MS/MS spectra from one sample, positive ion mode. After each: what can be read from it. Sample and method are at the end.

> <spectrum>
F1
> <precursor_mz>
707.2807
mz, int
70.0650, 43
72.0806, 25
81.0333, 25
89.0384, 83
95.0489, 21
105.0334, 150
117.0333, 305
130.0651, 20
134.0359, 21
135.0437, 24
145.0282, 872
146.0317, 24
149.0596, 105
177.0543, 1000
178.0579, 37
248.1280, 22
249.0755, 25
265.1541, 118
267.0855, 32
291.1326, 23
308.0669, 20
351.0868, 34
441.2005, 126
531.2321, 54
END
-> By mass alone: 89.0384 C7H5+. Formula candidates: C37H43N2O12+ 0.24. CE 27.5.

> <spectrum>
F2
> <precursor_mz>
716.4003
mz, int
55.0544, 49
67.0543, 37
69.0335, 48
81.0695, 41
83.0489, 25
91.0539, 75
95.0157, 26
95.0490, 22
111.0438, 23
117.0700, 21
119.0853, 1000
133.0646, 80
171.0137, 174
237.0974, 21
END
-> Formula candidates: C39H58NO11+ 0.78. If C39H58NO11+: peaks explained: 171.0137 C3H7O8+, 133.0646 C9H9O+, 119.0853 C9H11+, 91.0539 C7H7+, 81.0695 C6H9+, 69.0335 C4H5O+, 55.0544 C4H7+. CE 27.5.

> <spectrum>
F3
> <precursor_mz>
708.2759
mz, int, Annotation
69.0334, 35, 
70.0650, 22, 
72.0806, 26, 
78.0337, 26, 
81.0335, 55, C5H5O+
85.0282, 32, 
89.0384, 99, C7H5+
91.0538, 23, 
106.0286, 145, C6H4NO+
109.0285, 34, 
117.0333, 366, C8H5O+
124.0391, 320, C6H6NO2+
134.0361, 24, 
135.0437, 28, 
145.0282, 935, C9H5O2+
146.0314, 29, 
146.0599, 44, C9H8NO+
147.0438, 21, 
149.0596, 148, C9H9O2+
162.0307, 29, 
162.0544, 54, C9H8NO2+
177.0543, 1000, C10H9O3+
178.0578, 29, 
248.1270, 29, 
250.0703, 23, 
265.1538, 86, C14H21N2O3+
268.0806, 154, C12H14NO6+
441.2007, 56, C24H29N2O6+
444.1287, 62, C22H22NO9+
532.2287, 198, C26H34N3O9+
708.2762, 150, C36H42N3O12+ (precursor)
END
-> Best ion formula, uncertain: C36H42N3O12+. CE 27.5.

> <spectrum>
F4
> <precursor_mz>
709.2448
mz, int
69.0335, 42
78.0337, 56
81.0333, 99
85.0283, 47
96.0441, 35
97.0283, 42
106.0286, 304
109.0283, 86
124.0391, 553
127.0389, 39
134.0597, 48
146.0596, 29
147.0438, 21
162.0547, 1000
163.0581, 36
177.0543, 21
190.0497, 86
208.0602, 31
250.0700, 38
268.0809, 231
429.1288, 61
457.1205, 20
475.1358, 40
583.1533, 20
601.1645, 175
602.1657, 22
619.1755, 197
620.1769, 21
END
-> By mass alone: 124.0391 C6H6NO2+, 109.0283 C6H5O2+, 81.0333 C5H5O+, 78.0337 C5H4N+. Formula candidates: C32H41N2O16+ 0.21. CE 27.5.

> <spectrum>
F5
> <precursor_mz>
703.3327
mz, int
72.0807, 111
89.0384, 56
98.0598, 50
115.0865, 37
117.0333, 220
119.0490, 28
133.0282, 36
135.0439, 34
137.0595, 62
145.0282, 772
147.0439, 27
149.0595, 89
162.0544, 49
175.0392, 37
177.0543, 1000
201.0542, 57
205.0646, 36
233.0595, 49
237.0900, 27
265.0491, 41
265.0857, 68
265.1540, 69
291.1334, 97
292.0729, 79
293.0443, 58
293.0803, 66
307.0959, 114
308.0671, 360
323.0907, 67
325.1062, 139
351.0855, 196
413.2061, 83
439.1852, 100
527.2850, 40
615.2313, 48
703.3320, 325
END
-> By mass alone: 137.0595 C8H9O2+, 89.0384 C7H5+, 72.0807 C4H10N+. CE 27.5.

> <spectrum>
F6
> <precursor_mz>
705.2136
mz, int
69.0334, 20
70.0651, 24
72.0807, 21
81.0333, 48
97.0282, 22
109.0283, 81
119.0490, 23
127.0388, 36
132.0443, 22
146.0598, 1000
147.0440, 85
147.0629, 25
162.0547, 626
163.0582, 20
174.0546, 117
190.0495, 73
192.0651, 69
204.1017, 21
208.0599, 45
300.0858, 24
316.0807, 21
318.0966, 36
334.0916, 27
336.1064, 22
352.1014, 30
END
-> By mass alone: 109.0283 C6H5O2+. Formula candidates: C32H37N2O16+ 0.17. CE 27.5.

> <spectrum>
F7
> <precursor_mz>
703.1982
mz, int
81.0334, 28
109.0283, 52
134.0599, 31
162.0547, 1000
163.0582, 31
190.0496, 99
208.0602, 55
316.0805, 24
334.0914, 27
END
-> Formula candidates: C32H35N2O16+ 0.65. If C32H35N2O16+: assigned ions: 208.0602 C10H10NO4+, 190.0496 C10H8NO3+, 162.0547 C9H8NO2+, 109.0283 C6H5O2+. CE 27.5.

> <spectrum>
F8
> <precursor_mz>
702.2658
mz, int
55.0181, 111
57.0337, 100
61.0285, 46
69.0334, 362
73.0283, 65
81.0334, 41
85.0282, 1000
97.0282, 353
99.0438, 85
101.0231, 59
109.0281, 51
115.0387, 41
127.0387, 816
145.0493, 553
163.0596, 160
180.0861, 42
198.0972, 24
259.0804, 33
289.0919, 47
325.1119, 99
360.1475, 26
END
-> By mass alone: 145.0493 C6H9O4+, 127.0387 C6H7O3+, 109.0281 C6H5O2+, 101.0231 C4H5O3+, 99.0438 C5H7O2+, 97.0282 C5H5O2+, 85.0282 C4H5O2+, 73.0283 C3H5O2+, 69.0334 C4H5O+, 57.0337 C3H5O+, 55.0181 C3H3O+. Formula candidates: C37H40N3O11+ 0.18. CE 27.5.

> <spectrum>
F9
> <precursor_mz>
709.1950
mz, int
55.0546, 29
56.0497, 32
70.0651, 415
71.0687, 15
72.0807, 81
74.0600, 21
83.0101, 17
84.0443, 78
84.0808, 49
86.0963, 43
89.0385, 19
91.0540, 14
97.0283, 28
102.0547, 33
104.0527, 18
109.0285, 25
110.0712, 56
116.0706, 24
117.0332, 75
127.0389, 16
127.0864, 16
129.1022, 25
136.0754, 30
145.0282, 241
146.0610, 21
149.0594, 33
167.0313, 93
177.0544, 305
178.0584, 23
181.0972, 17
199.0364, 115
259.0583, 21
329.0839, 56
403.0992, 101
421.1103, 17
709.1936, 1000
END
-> By mass alone: 136.0754 C8H10NO+, 129.1022 C6H13N2O+, 116.0706 C5H10NO2+, 110.0712 C5H8N3+, 109.0285 C6H5O2+, 102.0547 C4H8NO2+, 97.0283 C5H5O2+, 86.0963 C5H12N+, 84.0808 C5H10N+, 84.0443 C4H6NO+, 74.0600 C3H8NO+, 72.0807 C4H10N+, 70.0651 C4H8N+, 56.0497 C3H6N+, 55.0546 C4H7+. CE 27.5.

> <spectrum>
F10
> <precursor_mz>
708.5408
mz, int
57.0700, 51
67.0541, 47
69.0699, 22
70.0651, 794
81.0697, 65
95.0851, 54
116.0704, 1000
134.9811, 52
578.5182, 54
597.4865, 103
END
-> Formula candidates: C41H74NO8+ 0.82. Top candidate: [M+H]+ of C41H73NO8. If C41H74NO8+: fragments: 597.4865 C39H65O4+, 116.0704 C5H10NO2+, 95.0851 C7H11+, 81.0697 C6H9+, 70.0651 C4H8N+, 67.0541 C5H7+, 57.0700 C4H9+. CE 27.5.

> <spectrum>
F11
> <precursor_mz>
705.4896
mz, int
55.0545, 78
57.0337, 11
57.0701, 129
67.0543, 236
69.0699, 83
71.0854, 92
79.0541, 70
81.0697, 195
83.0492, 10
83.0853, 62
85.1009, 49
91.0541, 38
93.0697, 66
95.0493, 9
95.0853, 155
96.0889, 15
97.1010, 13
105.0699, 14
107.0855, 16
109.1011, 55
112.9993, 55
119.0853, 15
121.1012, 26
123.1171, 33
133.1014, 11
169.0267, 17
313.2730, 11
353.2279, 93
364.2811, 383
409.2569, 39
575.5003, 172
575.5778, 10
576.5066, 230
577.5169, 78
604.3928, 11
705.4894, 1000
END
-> By mass alone: 123.1171 C9H15+, 121.1012 C9H13+, 109.1011 C8H13+, 95.0853 C7H11+, 93.0697 C7H9+, 91.0541 C7H7+, 85.1009 C6H13+, 83.0853 C6H11+, 81.0697 C6H9+, 79.0541 C6H7+, 71.0854 C5H11+, 69.0699 C5H9+, 67.0543 C5H7+, 57.0701 C4H9+, 55.0545 C4H7+. CE 27.5.

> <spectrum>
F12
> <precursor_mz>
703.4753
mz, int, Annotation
55.0545, 33, C4H7+
57.0701, 83, C4H9+
67.0543, 97, C5H7+
69.0699, 36, C5H9+
71.0856, 23, C5H11+
79.0540, 64, C6H7+
81.0696, 150, C6H9+
83.0854, 24, C6H11+
84.0438, 17, 
85.1008, 19, C6H13+
89.0595, 116, 
91.0542, 24, C7H7+
93.0697, 105, C7H9+
95.0489, 22, C6H7O+
95.0855, 41, C7H11+
107.0854, 30, C8H11+
109.1022, 19, 
112.9998, 17, 
121.1005, 17, C9H13+
133.0857, 19, 
250.1921, 19, C16H26O2+•
253.7585, 16, 
335.2195, 92, C18H32NaO4+
353.2281, 28, C18H34NaO5+
391.2465, 25, C23H35O5+
446.9568, 18, 
452.5104, 17, 
503.3015, 29, 
574.4926, 25, 
575.5024, 94, C37H67O4+
603.3855, 120, C33H56NaO8+
703.4741, 1000, C39H68NaO9+ (precursor)
END
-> Best ion formula, uncertain: C39H68NaO9+. CE 27.5.

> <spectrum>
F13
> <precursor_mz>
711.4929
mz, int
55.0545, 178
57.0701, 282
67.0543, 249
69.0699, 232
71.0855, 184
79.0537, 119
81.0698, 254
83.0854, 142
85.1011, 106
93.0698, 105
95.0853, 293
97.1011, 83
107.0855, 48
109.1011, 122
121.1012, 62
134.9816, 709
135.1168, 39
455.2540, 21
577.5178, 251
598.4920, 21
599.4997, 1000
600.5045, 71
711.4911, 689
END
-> By mass alone: 121.1012 C9H13+, 109.1011 C8H13+, 97.1011 C7H13+, 95.0853 C7H11+, 93.0698 C7H9+, 85.1011 C6H13+, 83.0854 C6H11+, 81.0698 C6H9+, 79.0537 C6H7+, 71.0855 C5H11+, 69.0699 C5H9+, 67.0543 C5H7+, 57.0701 C4H9+, 55.0545 C4H7+. Formula candidates: C38H73NaO8P+ 0.18. CE 27.5.

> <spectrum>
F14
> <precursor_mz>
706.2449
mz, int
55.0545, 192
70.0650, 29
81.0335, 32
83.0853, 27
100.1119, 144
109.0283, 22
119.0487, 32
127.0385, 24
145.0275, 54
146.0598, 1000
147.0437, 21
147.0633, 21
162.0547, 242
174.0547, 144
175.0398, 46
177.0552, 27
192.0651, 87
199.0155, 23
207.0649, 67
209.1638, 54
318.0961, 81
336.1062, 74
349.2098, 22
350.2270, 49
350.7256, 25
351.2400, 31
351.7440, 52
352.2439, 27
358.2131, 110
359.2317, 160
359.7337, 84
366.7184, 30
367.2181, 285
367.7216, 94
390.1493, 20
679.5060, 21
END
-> By mass alone: 100.1119 C6H14N+, 55.0545 C4H7+. CE 27.5.

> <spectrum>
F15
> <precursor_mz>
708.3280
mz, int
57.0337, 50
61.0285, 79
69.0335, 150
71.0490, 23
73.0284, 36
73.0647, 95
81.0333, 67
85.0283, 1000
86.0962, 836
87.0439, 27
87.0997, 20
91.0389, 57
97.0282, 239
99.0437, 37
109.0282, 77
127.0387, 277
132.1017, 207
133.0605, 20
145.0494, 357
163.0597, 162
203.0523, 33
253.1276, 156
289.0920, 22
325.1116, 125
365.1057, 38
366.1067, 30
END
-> By mass alone: 163.0597 C6H11O5+, 145.0494 C6H9O4+, 132.1017 C6H14NO2+, 127.0387 C6H7O3+, 109.0282 C6H5O2+, 97.0282 C5H5O2+, 91.0389 C3H7O3+, 86.0962 C5H12N+, 85.0283 C4H5O2+, 81.0333 C5H5O+, 73.0647 C4H9O+, 69.0335 C4H5O+, 61.0285 C2H5O2+. CE 27.5.

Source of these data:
Study organism: Zea mays
Acquired on: Q Exactive
Project: Reference metabolome of Zea mays, several tissues, redundant spectra removed
